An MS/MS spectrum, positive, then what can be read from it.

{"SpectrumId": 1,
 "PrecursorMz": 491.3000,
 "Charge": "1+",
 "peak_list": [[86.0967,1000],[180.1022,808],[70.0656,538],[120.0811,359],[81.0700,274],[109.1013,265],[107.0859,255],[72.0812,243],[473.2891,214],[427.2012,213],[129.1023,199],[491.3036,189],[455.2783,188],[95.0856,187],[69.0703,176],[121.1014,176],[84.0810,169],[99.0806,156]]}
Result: Losses from the precursor: H2O to 473.2891, 2 H2O to 455.2783. Fragments with one fitting formula: 121.1014 C9H13+, 120.0811 C8H10N+, 109.1013 C8H13+, 107.0859 C8H11+, 95.0856 C7H11+, 86.0967 C5H12N+, 84.0810 C5H10N+, 81.0700 C6H9+, 72.0812 C4H10N+, 70.0656 C4H8N+, 69.0703 C5H9+. Possible markers: 120.0811 (phenylalanine immonium), 86.0967 (leucine or isoleucine immonium), 84.0810 (lysine or pipecolate immonium). Retention 2.9 min.

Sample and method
Organism or sample type: Rattus norvegicus
Mass spectrometer: Q Exactive
Run details: material: feces
Title: ONR RatStudy
Accession: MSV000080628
